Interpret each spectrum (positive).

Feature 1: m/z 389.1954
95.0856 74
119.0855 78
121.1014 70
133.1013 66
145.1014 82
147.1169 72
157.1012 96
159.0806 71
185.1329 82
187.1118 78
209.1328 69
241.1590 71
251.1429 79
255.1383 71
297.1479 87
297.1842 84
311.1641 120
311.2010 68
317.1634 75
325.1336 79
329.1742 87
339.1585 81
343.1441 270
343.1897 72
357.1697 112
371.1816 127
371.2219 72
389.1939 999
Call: Ion C22H29O6+, likely [M+H]+ of C22H28O6; structure open. Eluted at 9.5 min.
Assigned peaks: m/z 95.0856 C7H11+; m/z 119.0855 C9H11+; m/z 121.1014 C9H13+; m/z 133.1013 C10H13+; m/z 145.1014 C11H13+; m/z 147.1169 C11H15+; m/z 157.1012 C12H13+; m/z 159.0806 C11H11O+; m/z 185.1329 C14H17+; m/z 187.1118 C13H15O+; m/z 209.1328 C16H17+ loss of C6H12O6; m/z 241.1590 C17H21O+ loss of C5H8O5; m/z 251.1429 C18H19O+ loss of C4H10O5; m/z 255.1383 C17H19O2+ loss of C5H10O4; m/z 297.1479 C19H21O3+ loss of C3H8O3; m/z 297.1842 C20H25O2+ loss of C2H4O4; m/z 311.1641 C20H23O3+ loss of C2H6O3; m/z 311.2010 C21H27O2+ loss of CH2O4; m/z 329.1742 C20H25O4+ loss of C2H4O2; m/z 339.1585 C21H23O4+ loss of CH6O2; m/z 343.1897 C21H27O4+ loss of CH2O2; m/z 357.1697 C21H25O5+ loss of CH4O; m/z 389.1939 C22H29O6+ precursor

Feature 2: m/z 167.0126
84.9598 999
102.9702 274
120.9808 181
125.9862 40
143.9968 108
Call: Reads as inorganic or metal-containing ion. Eluted at 9.6 min.

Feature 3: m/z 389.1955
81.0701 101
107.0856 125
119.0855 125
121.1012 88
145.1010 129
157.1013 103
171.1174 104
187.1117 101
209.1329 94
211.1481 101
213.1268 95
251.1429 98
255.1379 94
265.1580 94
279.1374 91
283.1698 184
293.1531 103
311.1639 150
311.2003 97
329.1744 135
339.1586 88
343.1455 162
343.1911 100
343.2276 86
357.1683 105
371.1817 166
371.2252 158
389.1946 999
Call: Likely Quassin, COC1=CC(C)C2CC3OC(=O)CC4C(C)=C(OC)C(=O)C(C2(C)C1=O)C34C (C22H28O6, [M+H]+). Eluted at 9.6 min.
Ranked candidates for C22H28O6 [M+H]+: Quassin, COC1=CC(C)C2CC3OC(=O)CC4C(C)=C(OC)C(=O)C(C2(C)C1=O)C34C: 78%; other: 22%
Assigned peaks: m/z 81.0701 C6H9+; m/z 107.0856 C8H11+; m/z 119.0855 C9H11+; m/z 121.1012 C9H13+; m/z 145.1010 C11H13+; m/z 157.1013 C12H13+; m/z 171.1174 C13H15+; m/z 187.1117 C13H15O+; m/z 209.1329 C16H17+ loss of C6H12O6; m/z 211.1481 C16H19+ loss of C6H10O6; m/z 213.1268 C15H17O+ loss of C7H12O5; m/z 251.1429 C18H19O+ loss of C4H10O5; m/z 255.1379 C17H19O2+ loss of C5H10O4; m/z 265.1580 C19H21O+ loss of C3H8O5; m/z 279.1374 C19H19O2+ loss of C3H10O4; m/z 283.1698 C19H23O2+ loss of C3H6O4; m/z 293.1531 C20H21O2+ loss of C2H8O4; m/z 311.1639 C20H23O3+ loss of C2H6O3; m/z 311.2003 C21H27O2+ loss of CH2O4; m/z 329.1744 C20H25O4+ loss of C2H4O2; m/z 339.1586 C21H23O4+ loss of CH6O2; m/z 343.1911 C21H27O4+ loss of CH2O2; m/z 389.1946 C22H29O6+ precursor

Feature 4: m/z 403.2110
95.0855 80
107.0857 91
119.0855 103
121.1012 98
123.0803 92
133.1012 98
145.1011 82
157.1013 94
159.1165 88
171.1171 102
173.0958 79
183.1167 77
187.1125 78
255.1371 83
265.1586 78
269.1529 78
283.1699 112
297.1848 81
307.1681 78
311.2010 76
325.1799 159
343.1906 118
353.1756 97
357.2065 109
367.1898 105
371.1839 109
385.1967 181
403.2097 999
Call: Composition C23H31O6+; not identified further. Eluted at 9.6 min.
Assigned peaks: m/z 95.0855 C7H11+; m/z 107.0857 C8H11+; m/z 119.0855 C9H11+; m/z 121.1012 C9H13+; m/z 123.0803 C8H11O+; m/z 133.1012 C10H13+; m/z 145.1011 C11H13+; m/z 157.1013 C12H13+; m/z 159.1165 C12H15+; m/z 171.1171 C13H15+; m/z 173.0958 C12H13O+; m/z 183.1167 C14H15+; m/z 187.1125 C13H15O+; m/z 255.1371 C17H19O2+ loss of C6H12O4; m/z 265.1586 C19H21O+ loss of C4H10O5; m/z 269.1529 C18H21O2+ loss of C5H10O4; m/z 283.1699 C19H23O2+ loss of C4H8O4; m/z 297.1848 C20H25O2+ loss of C3H6O4; m/z 311.2010 C21H27O2+ loss of C2H4O4; m/z 325.1799 C21H25O3+ loss of C2H6O3; m/z 343.1906 C21H27O4+ loss of C2H4O2; m/z 353.1756 C22H25O4+ loss of CH6O2; m/z 357.2065 C22H29O4+ loss of CH2O2; m/z 367.1898 C23H27O4+ loss of 2 H2O; m/z 403.2097 C23H31O6+ precursor

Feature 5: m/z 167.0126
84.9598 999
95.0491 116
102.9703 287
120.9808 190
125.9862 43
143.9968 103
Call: Reads as inorganic or metal-containing ion. Eluted at 9.8 min.

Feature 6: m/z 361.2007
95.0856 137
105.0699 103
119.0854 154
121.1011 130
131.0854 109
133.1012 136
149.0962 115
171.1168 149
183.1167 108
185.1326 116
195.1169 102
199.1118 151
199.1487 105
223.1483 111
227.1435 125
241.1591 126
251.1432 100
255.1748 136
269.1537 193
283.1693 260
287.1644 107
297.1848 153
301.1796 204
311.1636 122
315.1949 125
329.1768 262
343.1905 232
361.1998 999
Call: Composition C21H29O5+; not identified further. Eluted at 9.8 min.
Assigned peaks: m/z 95.0856 C7H11+; m/z 105.0699 C8H9+; m/z 119.0854 C9H11+; m/z 121.1011 C9H13+; m/z 131.0854 C10H11+; m/z 133.1012 C10H13+; m/z 149.0962 C10H13O+; m/z 171.1168 C13H15+ loss of C8H14O5; m/z 183.1167 C14H15+ loss of C7H14O5; m/z 185.1326 C14H17+ loss of C7H12O5; m/z 195.1169 C15H15+ loss of C6H14O5; m/z 199.1118 C14H15O+ loss of C7H14O4; m/z 199.1487 C15H19+ loss of C6H10O5; m/z 223.1483 C17H19+ loss of C4H10O5; m/z 227.1435 C16H19O+ loss of C5H10O4; m/z 241.1591 C17H21O+ loss of C4H8O4; m/z 251.1432 C18H19O+ loss of C3H10O4; m/z 255.1748 C18H23O+ loss of C3H6O4; m/z 269.1537 C18H21O2+ loss of C3H8O3; m/z 283.1693 C19H23O2+ loss of C2H6O3; m/z 287.1644 C18H23O3+ loss of C3H6O2; m/z 297.1848 C20H25O2+ loss of CH2O2 + H2O; m/z 301.1796 C19H25O3+ loss of C2H4O2; m/z 311.1636 C20H23O3+ loss of CH6O2; m/z 315.1949 C20H27O3+ loss of CH2O2; m/z 343.1905 C21H27O4+ loss of H2O; m/z 361.1998 C21H29O5+ precursor

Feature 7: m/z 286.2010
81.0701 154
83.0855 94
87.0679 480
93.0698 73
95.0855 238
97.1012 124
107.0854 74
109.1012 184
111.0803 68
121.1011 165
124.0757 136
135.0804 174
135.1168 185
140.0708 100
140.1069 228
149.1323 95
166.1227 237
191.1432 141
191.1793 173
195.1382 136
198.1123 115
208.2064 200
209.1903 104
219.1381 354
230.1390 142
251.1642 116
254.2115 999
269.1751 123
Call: Composition C15H28NO4+; not identified further. Eluted at 10.0 min.
Assigned peaks: m/z 81.0701 C6H9+; m/z 83.0855 C6H11+; m/z 93.0698 C7H9+ loss of C8H19NO4; m/z 95.0855 C7H11+ loss of C8H17NO4; m/z 97.1012 C7H13+ loss of C8H15NO4; m/z 107.0854 C8H11+ loss of C7H17NO4; m/z 109.1012 C8H13+ loss of C7H15NO4; m/z 111.0803 C7H11O+ loss of C8H17NO3; m/z 121.1011 C9H13+ loss of C6H15NO4; m/z 135.0804 C9H11O+ loss of C6H17NO3; m/z 135.1168 C10H15+ loss of C5H13NO4; m/z 149.1323 C11H17+ loss of C4H11NO4; m/z 166.1227 C10H16NO+ loss of C5H12O3; m/z 191.1432 C13H19O+ loss of C2H9NO3; m/z 191.1793 C14H23+ loss of CH5NO4; m/z 195.1382 C12H19O2+ loss of C3H9NO2; m/z 198.1123 C10H16NO3+ loss of C5H12O; m/z 208.2064 C14H26N+ loss of CH2O4; m/z 209.1903 C14H25O+ loss of CH3NO3; m/z 219.1381 C14H19O2+ loss of CH9NO2; m/z 230.1390 C11H20NO4+ loss of C4H8; m/z 251.1642 C15H23O3+ loss of H2O + NH3; m/z 269.1751 C15H25O4+ loss of NH3

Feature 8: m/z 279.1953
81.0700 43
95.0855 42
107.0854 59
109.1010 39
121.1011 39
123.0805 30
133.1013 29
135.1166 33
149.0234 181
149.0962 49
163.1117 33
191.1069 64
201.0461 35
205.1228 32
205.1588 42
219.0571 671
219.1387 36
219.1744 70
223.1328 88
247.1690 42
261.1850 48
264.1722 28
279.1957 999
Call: Composition C17H27O3+; not identified further. Eluted at 10.2 min.

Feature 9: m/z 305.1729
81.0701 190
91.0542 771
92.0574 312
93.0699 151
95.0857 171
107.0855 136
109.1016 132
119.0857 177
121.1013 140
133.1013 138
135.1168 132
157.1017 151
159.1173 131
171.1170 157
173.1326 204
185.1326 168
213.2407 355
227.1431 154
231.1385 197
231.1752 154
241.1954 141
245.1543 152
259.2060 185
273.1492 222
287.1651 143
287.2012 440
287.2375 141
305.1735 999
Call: Ion formula probably C16H26NaO4+. Another ion of the same compound would help confirm this. Eluted at 10.3 min.
Assigned peaks: m/z 81.0701 C6H9+; m/z 91.0542 C7H7+; m/z 93.0699 C7H9+; m/z 95.0857 C7H11+; m/z 107.0855 C8H11+ loss of C8H15NaO4; m/z 109.1016 C8H13+ loss of C8H13NaO4; m/z 119.0857 C9H11+ loss of C7H15NaO4; m/z 121.1013 C9H13+ loss of C7H13NaO4; m/z 133.1013 C10H13+ loss of C6H13NaO4; m/z 135.1168 C10H15+ loss of C6H11NaO4; m/z 157.1017 C12H13+ loss of C4H13NaO4; m/z 159.1173 C12H15+ loss of C4H11NaO4; m/z 171.1170 C13H15+ loss of C3H11NaO4; m/z 173.1326 C13H17+ loss of C3H9NaO4; m/z 185.1326 C14H17+ loss of C2H9NaO4; m/z 227.1431 C16H19O+ loss of H7NaO3; m/z 231.1385 C15H19O2+ loss of CH7NaO2; m/z 231.1752 C16H23O+ loss of H3NaO3; m/z 245.1543 C16H21O2+ loss of H5NaO2; m/z 305.1735 C16H26NaO4+ precursor

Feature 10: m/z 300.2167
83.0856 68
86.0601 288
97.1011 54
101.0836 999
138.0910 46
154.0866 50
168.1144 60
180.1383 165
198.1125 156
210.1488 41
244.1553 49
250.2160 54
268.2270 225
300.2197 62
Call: Ion C16H30NO4+, likely [M+H]+ of C16H29NO4; structure open. Eluted at 10.5 min.
Assigned peaks: m/z 83.0856 C6H11+; m/z 86.0601 C4H8NO+; m/z 97.1011 C7H13+; m/z 138.0910 C8H12NO+ loss of C8H18O3; m/z 154.0866 C8H12NO2+ loss of C8H18O2; m/z 180.1383 C11H18NO+ loss of C5H12O3; m/z 198.1125 C10H16NO3+ loss of C6H14O; m/z 210.1488 C12H20NO2+ loss of C4H10O2; m/z 244.1553 C12H22NO4+ loss of C4H8; m/z 300.2197 C16H30NO4+ precursor

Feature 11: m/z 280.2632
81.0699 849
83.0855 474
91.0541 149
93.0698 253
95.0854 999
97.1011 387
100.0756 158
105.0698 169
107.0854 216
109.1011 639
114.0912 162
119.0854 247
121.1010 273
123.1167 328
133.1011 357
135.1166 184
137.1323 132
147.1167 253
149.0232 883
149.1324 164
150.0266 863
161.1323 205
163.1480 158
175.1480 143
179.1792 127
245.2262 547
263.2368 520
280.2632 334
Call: A weak lead: FA 18:2 amide, C18H33NO, [M+H]+. Eluted at 10.6 min.
Assigned peaks: m/z 81.0699 C6H9+ loss of C12H25NO; m/z 83.0855 C6H11+ loss of C12H23NO; m/z 91.0541 C7H7+ loss of C11H27NO; m/z 93.0698 C7H9+ loss of C11H25NO; m/z 95.0854 C7H11+ loss of C11H23NO; m/z 97.1011 C7H13+ loss of C11H21NO; m/z 100.0756 C5H10NO+ loss of C13H24; m/z 105.0698 C8H9+ loss of C10H25NO; m/z 107.0854 C8H11+ loss of C10H23NO; m/z 109.1011 C8H13+ loss of C10H21NO; m/z 114.0912 C6H12NO+ loss of C12H22; m/z 119.0854 C9H11+ loss of C9H23NO; m/z 121.1010 C9H13+ loss of C9H21NO; m/z 123.1167 C9H15+ loss of C9H19NO; m/z 133.1011 C10H13+ loss of C8H21NO; m/z 135.1166 C10H15+ loss of C8H19NO; m/z 137.1323 C10H17+ loss of C8H17NO; m/z 147.1167 C11H15+ loss of C7H19NO; m/z 149.1324 C11H17+ loss of C7H17NO; m/z 163.1480 C12H19+ loss of C6H15NO; m/z 179.1792 C13H23+ loss of C5H11NO; m/z 245.2262 C18H29+ loss of H2O + NH3; m/z 263.2368 C18H31O+ loss of NH3; m/z 280.2632 C18H34NO+ precursor

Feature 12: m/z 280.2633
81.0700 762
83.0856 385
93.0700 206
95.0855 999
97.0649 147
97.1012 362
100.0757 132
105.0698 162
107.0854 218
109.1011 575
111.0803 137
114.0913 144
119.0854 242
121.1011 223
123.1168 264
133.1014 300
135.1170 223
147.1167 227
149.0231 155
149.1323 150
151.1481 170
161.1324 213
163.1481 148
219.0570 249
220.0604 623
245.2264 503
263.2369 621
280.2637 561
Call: Likely the lipid FA 18:2 amide (C18H33NO, [M+H]+). Eluted at 11.0 min.
Assigned peaks: m/z 81.0700 C6H9+ loss of C12H25NO; m/z 83.0856 C6H11+ loss of C12H23NO; m/z 93.0700 C7H9+ loss of C11H25NO; m/z 95.0855 C7H11+ loss of C11H23NO; m/z 97.0649 C6H9O+ loss of C12H25N; m/z 97.1012 C7H13+ loss of C11H21NO; m/z 100.0757 C5H10NO+ loss of C13H24; m/z 105.0698 C8H9+ loss of C10H25NO; m/z 107.0854 C8H11+ loss of C10H23NO; m/z 109.1011 C8H13+ loss of C10H21NO; m/z 111.0803 C7H11O+ loss of C11H23N; m/z 114.0913 C6H12NO+ loss of C12H22; m/z 119.0854 C9H11+ loss of C9H23NO; m/z 121.1011 C9H13+ loss of C9H21NO; m/z 123.1168 C9H15+ loss of C9H19NO; m/z 133.1014 C10H13+ loss of C8H21NO; m/z 135.1170 C10H15+ loss of C8H19NO; m/z 147.1167 C11H15+ loss of C7H19NO; m/z 149.1323 C11H17+ loss of C7H17NO; m/z 151.1481 C11H19+ loss of C7H15NO; m/z 163.1481 C12H19+ loss of C6H15NO; m/z 245.2264 C18H29+ loss of H2O + NH3; m/z 263.2369 C18H31O+ loss of NH3; m/z 280.2637 C18H34NO+ precursor

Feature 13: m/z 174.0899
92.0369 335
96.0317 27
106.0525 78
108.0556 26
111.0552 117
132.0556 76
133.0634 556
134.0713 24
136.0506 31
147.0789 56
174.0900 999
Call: Precursor loses HCN to 147.0789. Low-mass fragments fit 132.0556 C7H6N3+. Eluted at 11.0 min.

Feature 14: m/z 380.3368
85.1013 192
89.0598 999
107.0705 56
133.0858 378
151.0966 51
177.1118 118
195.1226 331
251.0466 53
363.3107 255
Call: [M+NH4]+ of C20H42O5; probably 3,6,9,12-Tetraoxatetracosan-1-ol, CCCCCCCCCCCCOCCOCCOCCOCCO or a near isomer. Likely class: Organooxygen compounds. Eluted at 11.0 min.
Ranked candidates for C20H42O5 [M+NH4]+: 3,6,9,12-Tetraoxatetracosan-1-ol, CCCCCCCCCCCCOCCOCCOCCOCCO: 82%; 2-[2-[2-[2-(3-methylundecoxy)ethoxy]ethoxy]ethoxy]ethanol, CCCCCCCCC(C)CCOCCOCCOCCOCCO: 6%; other: 12%
Assigned peaks: m/z 85.1013 C6H13+; m/z 107.0705 C4H11O3+; m/z 151.0966 C6H15O4+; m/z 195.1226 C8H19O5+ loss of C12H27N; m/z 363.3107 C20H43O5+ loss of NH3

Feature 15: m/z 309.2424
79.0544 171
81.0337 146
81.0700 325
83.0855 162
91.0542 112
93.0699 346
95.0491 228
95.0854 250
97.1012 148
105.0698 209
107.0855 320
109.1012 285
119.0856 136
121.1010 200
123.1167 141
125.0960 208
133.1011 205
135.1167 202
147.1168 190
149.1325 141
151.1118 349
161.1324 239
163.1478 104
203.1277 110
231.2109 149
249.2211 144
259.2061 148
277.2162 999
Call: Likely the lipid FA 18:3;O methyl ester (C19H32O3, [M+H]+). Eluted at 11.0 min.
Assigned peaks: m/z 79.0544 C6H7+; m/z 81.0337 C5H5O+; m/z 81.0700 C6H9+; m/z 83.0855 C6H11+; m/z 91.0542 C7H7+; m/z 93.0699 C7H9+; m/z 95.0491 C6H7O+; m/z 95.0854 C7H11+; m/z 97.1012 C7H13+; m/z 105.0698 C8H9+; m/z 107.0855 C8H11+; m/z 109.1012 C8H13+; m/z 119.0856 C9H11+ loss of C10H22O3; m/z 121.1010 C9H13+ loss of C10H20O3; m/z 123.1167 C9H15+ loss of C10H18O3; m/z 125.0960 C8H13O+ loss of C11H20O2; m/z 133.1011 C10H13+ loss of C9H20O3; m/z 135.1167 C10H15+ loss of C9H18O3; m/z 147.1168 C11H15+ loss of C8H18O3; m/z 149.1325 C11H17+ loss of C8H16O3; m/z 151.1118 C10H15O+ loss of C9H18O2; m/z 161.1324 C12H17+ loss of C7H16O3; m/z 163.1478 C12H19+ loss of C7H14O3; m/z 231.2109 C17H27+ loss of C2H6O3; m/z 249.2211 C17H29O+ loss of C2H4O2; m/z 259.2061 C18H27O+ loss of CH6O2; m/z 277.2162 C18H29O2+ loss of CH4O

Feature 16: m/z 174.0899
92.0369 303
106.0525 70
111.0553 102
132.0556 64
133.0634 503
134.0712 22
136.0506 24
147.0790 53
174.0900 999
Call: Precursor loses HCN to 147.0790. Low-mass fragments fit 132.0556 C7H6N3+. Eluted at 11.1 min.

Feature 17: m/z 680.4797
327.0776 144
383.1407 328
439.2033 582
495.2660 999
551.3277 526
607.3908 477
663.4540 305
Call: Likely Tris(2,4-di-tert-butylphenyl)phosphate, CC(C)(C)c1ccc(OP(=O)(Oc2ccc(C(C)(C)C)cc2C(C)(C)C)Oc2ccc(C(C)(C)C)cc2C(C)(C)C)c(C(C)(C)C)c1 (C42H63O4P, [M+NH4]+). Eluted at 11.1 min.
Ranked candidates for C42H63O4P [M+NH4]+: Tris(2,4-di-tert-butylphenyl)phosphate, CC(C)(C)c1ccc(OP(=O)(Oc2ccc(C(C)(C)C)cc2C(C)(C)C)Oc2ccc(C(C)(C)C)cc2C(C)(C)C)c(C(C)(C)C)c1: 84%; other: 16%
Assigned peaks: m/z 327.0776 C18H16O4P+; m/z 383.1407 C22H24O4P+; m/z 439.2033 C26H32O4P+; m/z 495.2660 C30H40O4P+ loss of C12H27N; m/z 551.3277 C34H48O4P+ loss of C8H19N; m/z 607.3908 C38H56O4P+ loss of C4H11N; m/z 663.4540 C42H64O4P+ loss of NH3

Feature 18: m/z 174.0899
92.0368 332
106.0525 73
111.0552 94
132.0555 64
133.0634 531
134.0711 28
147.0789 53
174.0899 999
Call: Low-mass fragments fit 134.0711 C7H8N3+, 132.0555 C7H6N3+. Eluted at 11.2 min.

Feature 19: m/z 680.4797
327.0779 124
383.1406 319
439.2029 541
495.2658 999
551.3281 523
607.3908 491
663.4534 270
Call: Likely Tris(2,4-di-tert-butylphenyl)phosphate, CC(C)(C)c1ccc(OP(=O)(Oc2ccc(C(C)(C)C)cc2C(C)(C)C)Oc2ccc(C(C)(C)C)cc2C(C)(C)C)c(C(C)(C)C)c1 (C42H63O4P, [M+NH4]+). Eluted at 11.2 min.
Ranked candidates for C42H63O4P [M+NH4]+: Tris(2,4-di-tert-butylphenyl)phosphate, CC(C)(C)c1ccc(OP(=O)(Oc2ccc(C(C)(C)C)cc2C(C)(C)C)Oc2ccc(C(C)(C)C)cc2C(C)(C)C)c(C(C)(C)C)c1: 84%; other: 16%
Assigned peaks: m/z 327.0779 C18H16O4P+; m/z 383.1406 C22H24O4P+; m/z 439.2029 C26H32O4P+; m/z 495.2658 C30H40O4P+ loss of C12H27N; m/z 551.3281 C34H48O4P+ loss of C8H19N; m/z 607.3908 C38H56O4P+ loss of C4H11N; m/z 663.4534 C42H64O4P+ loss of NH3

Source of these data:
Source given for the study: environmental samples
Acquired on: Q Exactive
Method: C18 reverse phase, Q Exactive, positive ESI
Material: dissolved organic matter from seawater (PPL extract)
Extract: solid phase extraction (PPL), methanol
Data set: Lab ETNP 2017 and 2018
Repository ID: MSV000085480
